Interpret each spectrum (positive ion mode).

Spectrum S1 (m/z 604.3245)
++++ (> 50 %): m/z 179.0507 [C13H7O+],604.3276 [C28H50N3O9S+ precursor]
+++ (15–50 %): m/z 145.0998,233.0629,299.1416,475.2764
++ (4–15 %): m/z 123.1215,157.1080,161.1350,185.0819 [C9H13O4+],190.0835 [C6H12N3O4+],196.0711 [C8H10N3O3+],211.1368 [C15H17N+•],230.9513,233.2300,252.0565,279.2376,295.2261,301.2206 [C17H33O2S+],309.2033 [C13H29N2O6+],372.2477 [C24H36OS+•],383.1794,425.2404,443.0350,450.1198,474.2604 [C25H36N3O6+ loss of C3H14O3S],601.3519,602.3040
-> Best ion formula, uncertain: C28H50N3O9S+. This scan alone may not settle the call. Eluted at 6.5 min.

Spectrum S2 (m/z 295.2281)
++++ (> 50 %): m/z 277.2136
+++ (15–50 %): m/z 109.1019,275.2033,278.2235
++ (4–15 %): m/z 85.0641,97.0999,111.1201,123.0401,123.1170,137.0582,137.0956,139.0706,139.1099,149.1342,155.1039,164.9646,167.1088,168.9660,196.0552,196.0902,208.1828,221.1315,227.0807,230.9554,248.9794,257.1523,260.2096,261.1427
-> Best ion formula, uncertain: C18H31O3+. Eluted at 6.5 min.

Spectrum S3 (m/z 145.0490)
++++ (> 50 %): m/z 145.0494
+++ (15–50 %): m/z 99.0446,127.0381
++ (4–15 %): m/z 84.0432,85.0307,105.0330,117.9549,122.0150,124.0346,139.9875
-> Best ion formula, uncertain: C6H9O4+. This scan alone may not settle the call. Eluted at 6.5 min.

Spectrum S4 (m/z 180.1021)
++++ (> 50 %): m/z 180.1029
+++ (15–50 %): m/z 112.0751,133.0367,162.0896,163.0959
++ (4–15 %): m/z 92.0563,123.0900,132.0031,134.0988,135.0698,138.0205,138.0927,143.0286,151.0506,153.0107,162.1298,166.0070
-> Best ion formula, uncertain: C10H14NO2+. Eluted at 6.5 min.

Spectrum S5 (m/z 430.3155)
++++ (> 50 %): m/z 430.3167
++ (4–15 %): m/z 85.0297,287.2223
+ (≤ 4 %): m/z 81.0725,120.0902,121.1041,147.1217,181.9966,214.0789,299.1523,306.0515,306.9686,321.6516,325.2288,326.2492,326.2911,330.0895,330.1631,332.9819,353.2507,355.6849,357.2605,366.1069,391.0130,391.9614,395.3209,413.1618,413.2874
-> Mass differences fit NH3 to 413.2874. No confident formula. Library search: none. Eluted at 6.5 min.

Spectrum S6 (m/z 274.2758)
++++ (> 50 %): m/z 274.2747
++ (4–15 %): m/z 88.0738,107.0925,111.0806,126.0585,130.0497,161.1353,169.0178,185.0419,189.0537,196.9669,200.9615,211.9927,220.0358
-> Best ion formula, uncertain: C16H36NO2+. This scan alone may not settle the call. Eluted at 6.7 min.

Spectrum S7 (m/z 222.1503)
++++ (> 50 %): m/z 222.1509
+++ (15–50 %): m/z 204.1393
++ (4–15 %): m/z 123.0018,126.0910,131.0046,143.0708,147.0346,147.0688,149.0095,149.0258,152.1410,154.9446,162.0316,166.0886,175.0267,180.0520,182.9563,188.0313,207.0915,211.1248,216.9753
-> Mass differences fit H2O to 204.1393, C4H8 to 166.0886. No confident formula. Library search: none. Eluted at 6.7 min.

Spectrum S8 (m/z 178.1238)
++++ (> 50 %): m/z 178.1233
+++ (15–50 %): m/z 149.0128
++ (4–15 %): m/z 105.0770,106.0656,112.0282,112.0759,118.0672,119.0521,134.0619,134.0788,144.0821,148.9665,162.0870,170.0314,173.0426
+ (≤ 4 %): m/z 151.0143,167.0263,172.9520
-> Best ion formula, uncertain: C11H16NO+. The call may need more than this one scan. Eluted at 6.9 min.

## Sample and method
Sample origin: Mus musculus
Instrument: maXis
This injection: treatment: poly I:C, no Streptococcus; material: liver
Title: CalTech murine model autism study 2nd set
